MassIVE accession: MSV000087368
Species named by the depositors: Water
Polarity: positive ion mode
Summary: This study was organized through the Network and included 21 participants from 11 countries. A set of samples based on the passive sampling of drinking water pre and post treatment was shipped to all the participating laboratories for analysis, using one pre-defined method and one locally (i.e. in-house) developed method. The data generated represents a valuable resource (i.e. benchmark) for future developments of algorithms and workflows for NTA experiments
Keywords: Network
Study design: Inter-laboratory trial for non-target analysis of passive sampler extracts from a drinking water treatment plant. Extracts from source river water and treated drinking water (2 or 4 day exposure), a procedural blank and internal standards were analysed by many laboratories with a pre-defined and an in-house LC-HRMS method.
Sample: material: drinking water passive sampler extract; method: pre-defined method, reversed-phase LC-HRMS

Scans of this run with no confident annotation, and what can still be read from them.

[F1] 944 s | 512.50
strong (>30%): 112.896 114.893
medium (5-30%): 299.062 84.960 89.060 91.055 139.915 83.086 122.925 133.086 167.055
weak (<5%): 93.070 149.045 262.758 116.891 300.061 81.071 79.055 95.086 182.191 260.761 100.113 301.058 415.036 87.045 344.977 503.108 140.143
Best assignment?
Reads as inorganic or metal-containing ion. A better scan would help confirm this. Estimated probability 0.78.

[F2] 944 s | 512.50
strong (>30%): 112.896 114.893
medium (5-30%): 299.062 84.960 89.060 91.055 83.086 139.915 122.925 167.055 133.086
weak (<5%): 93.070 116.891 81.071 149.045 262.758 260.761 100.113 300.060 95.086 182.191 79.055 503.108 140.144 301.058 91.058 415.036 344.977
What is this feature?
Reads as inorganic or metal-containing ion. A better scan would help confirm this. Estimated probability 0.78.

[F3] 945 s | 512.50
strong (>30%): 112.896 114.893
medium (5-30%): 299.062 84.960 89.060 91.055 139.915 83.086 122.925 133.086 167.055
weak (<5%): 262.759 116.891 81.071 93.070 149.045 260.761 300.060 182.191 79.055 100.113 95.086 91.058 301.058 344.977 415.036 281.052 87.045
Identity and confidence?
Reads as inorganic or metal-containing ion. A better scan would help confirm this. Estimated probability 0.78.

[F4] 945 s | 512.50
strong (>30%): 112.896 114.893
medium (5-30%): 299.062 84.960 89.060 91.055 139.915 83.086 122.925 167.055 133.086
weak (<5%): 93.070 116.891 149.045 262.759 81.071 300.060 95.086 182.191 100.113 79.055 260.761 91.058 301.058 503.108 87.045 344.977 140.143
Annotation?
Reads as inorganic or metal-containing ion. A better scan would help confirm this. Estimated probability 0.78.

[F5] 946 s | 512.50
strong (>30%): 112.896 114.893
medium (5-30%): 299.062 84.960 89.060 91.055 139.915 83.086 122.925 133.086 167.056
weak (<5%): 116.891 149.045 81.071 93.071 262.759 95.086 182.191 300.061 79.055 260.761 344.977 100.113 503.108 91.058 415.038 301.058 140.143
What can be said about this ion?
Unassigned.

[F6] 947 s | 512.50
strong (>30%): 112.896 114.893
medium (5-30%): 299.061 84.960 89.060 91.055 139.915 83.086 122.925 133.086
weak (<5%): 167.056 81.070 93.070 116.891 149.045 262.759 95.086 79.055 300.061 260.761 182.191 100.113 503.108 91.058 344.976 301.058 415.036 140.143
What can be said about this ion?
Not annotated.

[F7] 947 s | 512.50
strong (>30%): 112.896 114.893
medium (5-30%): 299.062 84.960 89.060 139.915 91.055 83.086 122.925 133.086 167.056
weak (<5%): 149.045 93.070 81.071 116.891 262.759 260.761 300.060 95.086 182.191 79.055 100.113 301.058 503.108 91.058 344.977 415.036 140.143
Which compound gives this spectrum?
No annotation.

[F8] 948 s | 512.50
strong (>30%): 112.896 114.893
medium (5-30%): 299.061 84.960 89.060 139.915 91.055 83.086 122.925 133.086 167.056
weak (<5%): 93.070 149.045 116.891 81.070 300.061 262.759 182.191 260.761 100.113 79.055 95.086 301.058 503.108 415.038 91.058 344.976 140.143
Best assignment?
No confident match or formula.

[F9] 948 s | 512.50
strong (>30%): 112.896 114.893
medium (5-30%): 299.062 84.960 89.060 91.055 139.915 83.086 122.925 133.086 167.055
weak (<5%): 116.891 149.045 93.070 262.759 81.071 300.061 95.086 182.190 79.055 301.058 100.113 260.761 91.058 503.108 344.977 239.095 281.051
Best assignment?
Not annotated.

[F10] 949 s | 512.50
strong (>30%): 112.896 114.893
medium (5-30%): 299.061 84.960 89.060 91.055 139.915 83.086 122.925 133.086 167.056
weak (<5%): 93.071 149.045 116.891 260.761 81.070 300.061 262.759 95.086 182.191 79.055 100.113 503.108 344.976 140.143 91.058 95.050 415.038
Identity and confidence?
Not annotated.

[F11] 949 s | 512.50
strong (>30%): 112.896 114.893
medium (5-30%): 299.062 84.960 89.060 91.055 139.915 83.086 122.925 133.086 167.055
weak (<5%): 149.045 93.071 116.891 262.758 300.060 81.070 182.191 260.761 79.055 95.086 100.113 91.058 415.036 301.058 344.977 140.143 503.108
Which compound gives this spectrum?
Unknown.

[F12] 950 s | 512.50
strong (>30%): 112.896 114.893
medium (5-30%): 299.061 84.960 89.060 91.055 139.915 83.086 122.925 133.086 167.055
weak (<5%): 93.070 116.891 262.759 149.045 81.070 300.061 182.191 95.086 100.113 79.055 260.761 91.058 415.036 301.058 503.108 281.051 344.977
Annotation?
Not annotated.

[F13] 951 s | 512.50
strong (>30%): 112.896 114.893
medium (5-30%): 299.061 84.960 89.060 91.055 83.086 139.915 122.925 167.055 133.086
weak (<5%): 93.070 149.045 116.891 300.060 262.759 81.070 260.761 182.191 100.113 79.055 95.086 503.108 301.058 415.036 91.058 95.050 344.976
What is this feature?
No annotation.

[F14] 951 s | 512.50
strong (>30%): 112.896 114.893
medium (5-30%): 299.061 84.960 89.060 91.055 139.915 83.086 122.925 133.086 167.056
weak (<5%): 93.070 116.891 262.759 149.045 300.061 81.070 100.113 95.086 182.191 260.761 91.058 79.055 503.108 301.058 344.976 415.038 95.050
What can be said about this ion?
No annotation.

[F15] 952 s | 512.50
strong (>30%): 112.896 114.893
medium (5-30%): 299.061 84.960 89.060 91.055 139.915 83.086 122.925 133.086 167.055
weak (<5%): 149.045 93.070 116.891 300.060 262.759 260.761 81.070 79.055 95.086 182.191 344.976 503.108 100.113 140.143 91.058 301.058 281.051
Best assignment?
No annotation.

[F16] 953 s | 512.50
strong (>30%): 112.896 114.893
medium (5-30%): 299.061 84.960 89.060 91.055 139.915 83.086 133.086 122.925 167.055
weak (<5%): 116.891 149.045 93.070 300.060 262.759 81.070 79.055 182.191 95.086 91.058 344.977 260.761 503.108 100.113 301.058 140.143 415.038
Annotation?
Not annotated.

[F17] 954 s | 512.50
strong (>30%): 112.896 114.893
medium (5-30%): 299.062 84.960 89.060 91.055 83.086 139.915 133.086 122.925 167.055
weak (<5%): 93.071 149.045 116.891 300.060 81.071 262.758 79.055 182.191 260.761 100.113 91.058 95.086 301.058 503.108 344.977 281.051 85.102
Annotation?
Not annotated.

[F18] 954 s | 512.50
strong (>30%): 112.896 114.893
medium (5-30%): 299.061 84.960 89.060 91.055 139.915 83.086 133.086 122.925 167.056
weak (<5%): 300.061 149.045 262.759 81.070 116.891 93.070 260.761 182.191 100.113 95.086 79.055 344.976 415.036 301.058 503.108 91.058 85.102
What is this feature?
No confident match or formula.

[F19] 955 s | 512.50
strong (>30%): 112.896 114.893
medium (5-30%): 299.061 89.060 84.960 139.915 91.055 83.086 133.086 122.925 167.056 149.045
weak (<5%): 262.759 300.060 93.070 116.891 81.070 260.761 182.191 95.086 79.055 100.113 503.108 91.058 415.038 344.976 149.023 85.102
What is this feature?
Unassigned.
